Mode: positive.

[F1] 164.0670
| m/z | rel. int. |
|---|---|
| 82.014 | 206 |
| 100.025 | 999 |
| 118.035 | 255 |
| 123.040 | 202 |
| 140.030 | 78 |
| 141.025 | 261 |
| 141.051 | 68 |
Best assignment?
Probably not a sample metabolite as such: magnesium adduct ion, MgC6H10N3O+. (p = 0.56). Elutes at 291 s.

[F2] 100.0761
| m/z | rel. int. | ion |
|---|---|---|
| 55.055 | 448 | C4H7+ |
| 57.045 | 45 |  |
| 57.071 | 245 | C4H9+ |
| 58.066 | 35 | C3H8N+ |
| 58.961 | 54 |  |
| 72.045 | 101 | C3H6NO+ |
| 72.081 | 110 | C4H10N+ |
| 82.029 | 46 |  |
| 82.065 | 51 | C5H8N+ |
| 83.013 | 142 |  |
| 83.024 | 105 |  |
| 83.049 | 226 | C5H7O+ |
| 83.086 | 146 |  |
| 100.076 | 999 | precursor |
What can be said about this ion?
Ion C5H10NO+, likely [M+H]+ of C5H9NO; structure open. (p = 0.72). Elutes at 293 s.

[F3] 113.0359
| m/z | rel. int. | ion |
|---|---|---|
| 68.050 | 18 |  |
| 69.034 | 232 |  |
| 70.029 | 430 | C3H4NO+ |
| 90.001 | 33 |  |
| 95.024 | 34 | C4H3N2O+ |
| 96.008 | 224 | C4H2NO2+ |
| 113.035 | 999 | precursor |
Identity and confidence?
Tentatively Uracil, O=c1cc[nH]c(=O)[nH]1 (C4H4N2O2, [M+H]+). (p = 0.52). Elutes at 290 s.
Structure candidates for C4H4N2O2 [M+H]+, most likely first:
  0.52 Uracil, O=c1cc[nH]c(=O)[nH]1
  0.48 something else

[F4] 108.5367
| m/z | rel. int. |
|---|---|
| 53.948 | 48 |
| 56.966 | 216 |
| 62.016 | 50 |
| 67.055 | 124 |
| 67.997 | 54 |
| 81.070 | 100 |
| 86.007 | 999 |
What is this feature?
No formula scored well. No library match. Elutes at 291 s.

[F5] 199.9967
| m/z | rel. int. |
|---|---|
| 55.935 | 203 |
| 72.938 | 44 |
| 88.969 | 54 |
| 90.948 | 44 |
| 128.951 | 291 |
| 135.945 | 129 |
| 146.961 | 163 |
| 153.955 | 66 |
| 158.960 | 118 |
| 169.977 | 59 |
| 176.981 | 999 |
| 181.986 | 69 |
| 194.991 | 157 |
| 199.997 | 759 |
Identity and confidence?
Reads as inorganic or metal-containing ion. (p = 0.80). Elutes at 284 s.

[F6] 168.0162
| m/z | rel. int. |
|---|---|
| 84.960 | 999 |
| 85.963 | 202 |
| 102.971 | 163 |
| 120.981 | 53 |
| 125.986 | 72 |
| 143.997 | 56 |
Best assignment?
Reads as inorganic or metal-containing ion. (p = 0.80). Elutes at 288 s.

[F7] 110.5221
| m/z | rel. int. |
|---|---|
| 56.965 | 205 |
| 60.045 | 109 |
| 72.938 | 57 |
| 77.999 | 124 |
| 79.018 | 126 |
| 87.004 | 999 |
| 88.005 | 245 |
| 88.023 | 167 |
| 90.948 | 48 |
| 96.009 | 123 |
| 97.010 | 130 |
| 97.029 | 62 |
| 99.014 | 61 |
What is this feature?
No formula scored well. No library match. Elutes at 291 s.

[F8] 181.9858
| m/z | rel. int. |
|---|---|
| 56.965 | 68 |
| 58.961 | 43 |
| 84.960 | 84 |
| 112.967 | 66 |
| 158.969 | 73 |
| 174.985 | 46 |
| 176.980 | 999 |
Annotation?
Reads as inorganic or metal-containing ion. (p = 0.80). Elutes at 291 s.

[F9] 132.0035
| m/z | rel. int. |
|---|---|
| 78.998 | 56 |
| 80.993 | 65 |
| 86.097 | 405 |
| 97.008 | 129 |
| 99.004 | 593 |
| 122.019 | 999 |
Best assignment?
Probably not a sample metabolite as such: magnesium adduct ion, MgC4H5O2Na+. (p = 0.94). Elutes at 292 s.

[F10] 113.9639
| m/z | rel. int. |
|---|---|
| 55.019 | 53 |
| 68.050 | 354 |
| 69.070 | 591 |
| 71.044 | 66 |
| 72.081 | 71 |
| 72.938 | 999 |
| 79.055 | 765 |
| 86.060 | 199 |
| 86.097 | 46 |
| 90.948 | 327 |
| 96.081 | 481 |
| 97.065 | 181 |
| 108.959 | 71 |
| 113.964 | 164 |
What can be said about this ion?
Probably not a sample metabolite as such: iron adduct ion, FeC2H4NO+. (p = 0.97). Elutes at 281 s.

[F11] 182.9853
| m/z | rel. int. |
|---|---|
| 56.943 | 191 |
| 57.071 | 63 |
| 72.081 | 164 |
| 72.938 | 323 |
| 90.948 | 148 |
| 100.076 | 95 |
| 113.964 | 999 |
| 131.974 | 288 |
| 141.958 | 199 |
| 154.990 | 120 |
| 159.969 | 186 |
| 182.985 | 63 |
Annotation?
Reads as inorganic or metal-containing ion. (p = 0.80). Elutes at 295 s.

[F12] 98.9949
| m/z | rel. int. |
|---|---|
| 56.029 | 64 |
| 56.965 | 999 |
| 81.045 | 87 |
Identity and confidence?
Reads as inorganic or metal-containing ion. This scan alone may not settle the call. (p = 0.73). Elutes at 299 s.

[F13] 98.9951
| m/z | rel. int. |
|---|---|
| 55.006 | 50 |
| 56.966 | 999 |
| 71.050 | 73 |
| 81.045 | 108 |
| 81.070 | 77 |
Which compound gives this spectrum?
Reads as inorganic or metal-containing ion. This scan alone may not settle the call. (p = 0.76). Elutes at 286 s.

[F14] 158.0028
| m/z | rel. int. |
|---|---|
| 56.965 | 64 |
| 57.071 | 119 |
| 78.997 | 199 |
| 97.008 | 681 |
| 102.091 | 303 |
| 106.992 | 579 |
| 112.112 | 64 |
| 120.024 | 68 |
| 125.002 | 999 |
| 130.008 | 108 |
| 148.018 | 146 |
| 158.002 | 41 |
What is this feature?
Precursor loses CO to 130.008. No formula scored well. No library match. Elutes at 282 s.

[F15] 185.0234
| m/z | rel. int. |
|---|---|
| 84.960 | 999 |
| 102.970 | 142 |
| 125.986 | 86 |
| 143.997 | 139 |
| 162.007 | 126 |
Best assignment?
Probably not a sample metabolite as such: calcium adduct ion, CaC5H9N2O3+. (p = 0.93). Elutes at 300 s.

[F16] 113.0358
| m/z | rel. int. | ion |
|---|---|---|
| 68.050 | 37 |  |
| 69.034 | 245 |  |
| 70.029 | 400 | C3H4NO+ |
| 95.025 | 17 | C4H3N2O+ |
| 96.008 | 267 | C4H2NO2+ |
| 99.006 | 16 |  |
| 113.035 | 999 | precursor |
What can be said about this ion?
Tentatively Uracil, O=c1cc[nH]c(=O)[nH]1 (C4H4N2O2, [M+H]+). (p = 0.52). Elutes at 301 s.
Structure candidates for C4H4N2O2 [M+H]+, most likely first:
  0.52 Uracil, O=c1cc[nH]c(=O)[nH]1
  0.48 something else

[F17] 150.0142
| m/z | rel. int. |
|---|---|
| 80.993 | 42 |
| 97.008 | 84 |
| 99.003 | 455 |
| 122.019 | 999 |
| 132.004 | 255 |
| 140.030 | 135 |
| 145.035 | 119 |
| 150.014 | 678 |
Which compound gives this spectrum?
Precursor loses H2O to 132.004, CO to 122.019. No formula scored well. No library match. Elutes at 286 s.

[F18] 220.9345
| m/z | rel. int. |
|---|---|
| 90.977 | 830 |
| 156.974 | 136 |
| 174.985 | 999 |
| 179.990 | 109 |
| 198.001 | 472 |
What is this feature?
Reads as inorganic or metal-containing ion. (p = 0.80). Elutes at 292 s.

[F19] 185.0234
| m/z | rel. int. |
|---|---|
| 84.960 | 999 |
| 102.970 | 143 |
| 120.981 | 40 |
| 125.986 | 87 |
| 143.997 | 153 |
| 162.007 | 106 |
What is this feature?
Probably not a sample metabolite as such: calcium adduct ion, CaC5H9N2O3+. (p = 0.93). Elutes at 289 s.

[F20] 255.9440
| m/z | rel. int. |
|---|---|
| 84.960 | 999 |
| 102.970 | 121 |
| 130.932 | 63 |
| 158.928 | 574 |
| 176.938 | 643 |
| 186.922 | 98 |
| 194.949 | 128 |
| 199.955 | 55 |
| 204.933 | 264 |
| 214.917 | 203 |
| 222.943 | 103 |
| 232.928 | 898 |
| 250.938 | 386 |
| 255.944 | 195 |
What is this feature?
Reads as inorganic or metal-containing ion. (p = 0.80). Elutes at 288 s.

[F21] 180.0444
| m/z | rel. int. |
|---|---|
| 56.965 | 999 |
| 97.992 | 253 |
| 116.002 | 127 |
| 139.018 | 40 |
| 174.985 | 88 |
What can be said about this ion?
Probably not a sample metabolite as such: calcium adduct ion, CaC6H10N3O+. (p = 0.59). Elutes at 291 s.

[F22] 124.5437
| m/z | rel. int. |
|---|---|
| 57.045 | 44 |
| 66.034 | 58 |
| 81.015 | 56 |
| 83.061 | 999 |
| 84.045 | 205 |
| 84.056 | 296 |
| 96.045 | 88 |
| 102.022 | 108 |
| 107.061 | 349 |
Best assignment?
No formula scored well. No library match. Elutes at 300 s.

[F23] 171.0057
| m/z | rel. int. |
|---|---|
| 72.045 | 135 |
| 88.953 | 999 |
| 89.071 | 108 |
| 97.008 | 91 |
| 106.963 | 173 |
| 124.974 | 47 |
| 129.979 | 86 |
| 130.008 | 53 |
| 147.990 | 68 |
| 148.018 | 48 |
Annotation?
No formula scored well. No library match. Elutes at 290 s.

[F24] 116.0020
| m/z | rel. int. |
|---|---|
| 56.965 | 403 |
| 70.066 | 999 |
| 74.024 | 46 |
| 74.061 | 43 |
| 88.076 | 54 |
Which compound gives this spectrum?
No formula scored well. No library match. Elutes at 300 s.

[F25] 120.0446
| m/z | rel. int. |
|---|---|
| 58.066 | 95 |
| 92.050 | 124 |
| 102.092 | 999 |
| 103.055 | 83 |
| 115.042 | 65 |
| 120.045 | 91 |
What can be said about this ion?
Precursor loses CO to 92.050. Fragments with one fitting formula: 92.050 C6H6N+, 58.066 C3H8N+. No formula scored well. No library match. Elutes at 300 s.

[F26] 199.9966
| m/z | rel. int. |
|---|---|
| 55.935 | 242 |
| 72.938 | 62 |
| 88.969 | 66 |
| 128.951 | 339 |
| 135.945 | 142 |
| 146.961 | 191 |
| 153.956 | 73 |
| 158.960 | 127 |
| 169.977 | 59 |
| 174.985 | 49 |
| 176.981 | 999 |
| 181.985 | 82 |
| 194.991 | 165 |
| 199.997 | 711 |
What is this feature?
Reads as inorganic or metal-containing ion. (p = 0.80). Elutes at 294 s.

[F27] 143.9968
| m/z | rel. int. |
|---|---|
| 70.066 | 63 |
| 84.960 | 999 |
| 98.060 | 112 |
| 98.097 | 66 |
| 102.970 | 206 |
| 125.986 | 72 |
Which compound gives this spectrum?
Reads as inorganic or metal-containing ion. (p = 0.80). Elutes at 295 s.

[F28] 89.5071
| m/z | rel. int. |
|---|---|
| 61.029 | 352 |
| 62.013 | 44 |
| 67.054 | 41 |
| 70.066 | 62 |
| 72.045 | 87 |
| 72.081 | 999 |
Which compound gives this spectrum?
No formula scored well. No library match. Elutes at 282 s.

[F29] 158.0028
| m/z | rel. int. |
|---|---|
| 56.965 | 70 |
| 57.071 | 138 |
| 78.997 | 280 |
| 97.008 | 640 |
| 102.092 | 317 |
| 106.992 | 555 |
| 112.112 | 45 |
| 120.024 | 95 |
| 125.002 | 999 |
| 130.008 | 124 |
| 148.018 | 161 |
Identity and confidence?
Precursor loses CO to 130.008. No formula scored well. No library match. Elutes at 293 s.

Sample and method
Instrument: Q Exactive Plus
Setting: city: Knoxville
Extract: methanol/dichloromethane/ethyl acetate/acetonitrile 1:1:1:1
State: TN
Method: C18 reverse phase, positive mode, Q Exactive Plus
Material: backyard soil
Project: Universtiy of Oklahoma USA soils 2019
Repository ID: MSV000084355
